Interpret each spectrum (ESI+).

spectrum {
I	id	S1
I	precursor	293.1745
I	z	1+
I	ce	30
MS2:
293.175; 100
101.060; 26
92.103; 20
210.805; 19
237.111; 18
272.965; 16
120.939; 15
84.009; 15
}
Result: Best ion formula, uncertain: C17H25O4+. This scan alone may not settle the call. Observed at 4.6 min.

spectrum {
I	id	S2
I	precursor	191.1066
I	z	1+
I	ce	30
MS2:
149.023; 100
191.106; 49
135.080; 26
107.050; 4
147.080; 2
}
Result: The ion is C12H15O2+. Another ion of the same compound would help confirm this. Some main peaks are unassigned, so the spectrum may be mixed. Observed at 4.6 min.

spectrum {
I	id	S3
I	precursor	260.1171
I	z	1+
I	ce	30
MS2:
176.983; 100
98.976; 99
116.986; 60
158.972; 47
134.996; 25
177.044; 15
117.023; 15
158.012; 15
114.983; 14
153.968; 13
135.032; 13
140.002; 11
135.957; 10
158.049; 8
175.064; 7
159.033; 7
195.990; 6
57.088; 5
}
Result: Probably not a sample metabolite as such: calcium adduct ion, CaC10H22NO4+. (p = 0.93) The spectrum may be mixed. Observed at 4.6 min.

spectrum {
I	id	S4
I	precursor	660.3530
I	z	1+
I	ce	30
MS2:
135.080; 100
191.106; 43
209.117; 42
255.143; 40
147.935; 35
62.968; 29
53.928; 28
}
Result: Best ion formula, uncertain: C39H50NO8+. Another ion of the same compound would help confirm this. Observed at 4.6 min.

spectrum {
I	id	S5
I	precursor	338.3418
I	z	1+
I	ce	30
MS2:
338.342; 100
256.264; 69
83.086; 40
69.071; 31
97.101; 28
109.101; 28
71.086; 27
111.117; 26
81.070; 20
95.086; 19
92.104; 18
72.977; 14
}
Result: C22H44NO+; most likely C22H43NO as [M+H]+. No structure assigned. (p = 0.71). Observed at 4.6 min.
Peak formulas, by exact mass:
  69.071 C5H9+
  71.086 C5H11+
  81.070 C6H9+
  83.086 C6H11+
  95.086 C7H11+
  97.101 C7H13+
  109.101 C8H13+
  111.117 C8H15+
  256.264 C16H34NO+
  338.342 precursor

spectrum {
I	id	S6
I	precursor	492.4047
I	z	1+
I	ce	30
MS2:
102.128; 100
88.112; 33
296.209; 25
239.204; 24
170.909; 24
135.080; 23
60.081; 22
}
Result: Best ion formula, uncertain: C30H54NO4+. (p = 0.51). Observed at 4.6 min.
Peak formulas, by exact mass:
  60.081 C3H10N+
  88.112 C5H14N+
  102.128 C6H16N+

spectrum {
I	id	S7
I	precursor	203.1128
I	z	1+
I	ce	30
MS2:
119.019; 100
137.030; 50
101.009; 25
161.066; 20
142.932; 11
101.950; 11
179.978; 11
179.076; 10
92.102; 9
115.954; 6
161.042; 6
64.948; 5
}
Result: Probably not a sample metabolite as such: magnesium adduct ion, MgC8H19O4+. (p = 0.80) The spectrum may be mixed. Observed at 4.6 min.

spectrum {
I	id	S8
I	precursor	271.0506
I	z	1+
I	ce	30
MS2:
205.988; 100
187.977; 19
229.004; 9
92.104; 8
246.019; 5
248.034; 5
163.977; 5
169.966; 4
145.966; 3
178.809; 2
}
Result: Likely inorganic or metal-containing ion. (p = 0.80). Observed at 4.6 min.

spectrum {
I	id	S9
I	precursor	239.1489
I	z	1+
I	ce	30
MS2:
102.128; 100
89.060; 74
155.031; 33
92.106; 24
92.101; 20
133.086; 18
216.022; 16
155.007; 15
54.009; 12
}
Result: C10H23O6+; most likely C10H22O6 as [M+H]+. No structure assigned. Some main peaks are unassigned, so the spectrum may be mixed. The spectrum may be mixed. Observed at 4.6 min.

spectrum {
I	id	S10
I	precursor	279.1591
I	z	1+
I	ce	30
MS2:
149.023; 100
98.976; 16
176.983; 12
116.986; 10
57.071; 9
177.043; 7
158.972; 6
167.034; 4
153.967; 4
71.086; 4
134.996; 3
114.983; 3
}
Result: [M+H]+ of C16H22O4; best candidate, uncertain: MEHP, CCCCC(CC)COC(=O)c1ccccc1C(=O)O. Class: Benzene and substituted derivatives. (p = 0.55). Observed at 4.6 min.
Peak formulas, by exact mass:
  57.071 C4H9+
  149.023 C8H5O3+
Chance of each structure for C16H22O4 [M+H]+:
  MEHP, CCCCC(CC)COC(=O)c1ccccc1C(=O)O 55%
  Dibutyl phthalate, CCCCOC(=O)c1ccccc1C(=O)OCCCC 8%
  Octyl hydrogen phthalate, CCCCCCCCOC(=O)c1ccccc1C(=O)O 6%
  Diisobutyl phthalate, CC(C)COC(=O)c1ccccc1C(=O)OCC(C)C 4%
  something else 27%

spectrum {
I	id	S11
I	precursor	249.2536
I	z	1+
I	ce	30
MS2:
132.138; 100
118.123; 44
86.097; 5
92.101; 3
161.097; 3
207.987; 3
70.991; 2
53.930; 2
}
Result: No confident formula. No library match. Observed at 4.6 min.

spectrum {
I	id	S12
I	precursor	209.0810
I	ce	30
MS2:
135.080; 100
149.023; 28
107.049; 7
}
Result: C11H13O4+; most likely C11H12O4 as [M+H]+. No structure assigned. (p = 0.79) The spectrum may be mixed. Observed at 4.6 min.
Peak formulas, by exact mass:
  107.049 C7H7O+
  135.080 C9H11O+
  149.023 C8H5O3+

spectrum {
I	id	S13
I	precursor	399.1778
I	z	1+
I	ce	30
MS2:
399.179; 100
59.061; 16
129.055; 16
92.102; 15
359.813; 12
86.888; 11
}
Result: The ion is C21H28NaO6+. Another ion of the same compound would help confirm this. Observed at 4.6 min.

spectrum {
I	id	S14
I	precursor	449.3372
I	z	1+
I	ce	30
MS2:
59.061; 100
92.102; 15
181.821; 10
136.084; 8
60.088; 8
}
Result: Best ion formula, uncertain: C26H45N2O4+. This scan alone may not settle the call. (p = 0.84). Observed at 4.6 min.
Peak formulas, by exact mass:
  59.061 C2H7N2+

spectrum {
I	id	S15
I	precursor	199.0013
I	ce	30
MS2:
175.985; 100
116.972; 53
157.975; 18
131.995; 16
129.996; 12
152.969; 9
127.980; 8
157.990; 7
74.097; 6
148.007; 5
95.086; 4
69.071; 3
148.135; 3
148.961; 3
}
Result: Likely inorganic or metal-containing ion. (p = 0.80). Observed at 4.6 min.

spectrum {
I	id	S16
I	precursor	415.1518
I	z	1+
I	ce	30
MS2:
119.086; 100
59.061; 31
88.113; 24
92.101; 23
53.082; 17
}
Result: [M+K]+ of C21H28O6, probably Bisphenol A bis(2,3-dihydroxypropyl) ether, CC(C)(c1ccc(OCC(O)CO)cc1)c1ccc(OCC(O)CO)cc1. Class: Benzene and substituted derivatives. Another ion of the same compound would help confirm this. (p = 0.85). Observed at 4.6 min.
Peak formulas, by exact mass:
  119.086 C9H11+

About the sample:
Species: Homo sapiens
Mass spectrometer: Thermo Q Exactive Orbitrap
Study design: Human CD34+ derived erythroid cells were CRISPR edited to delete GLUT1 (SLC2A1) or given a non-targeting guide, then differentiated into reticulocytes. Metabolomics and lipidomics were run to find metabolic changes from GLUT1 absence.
Sample: method: lipidomics, positive mode; material: cultured CD34+-derived reticulocytes; extract: MeOH:MeCN:H2O (5:3:2)
Study: Complete absence of GLUT1 does not impair human terminal erythroid differentiation
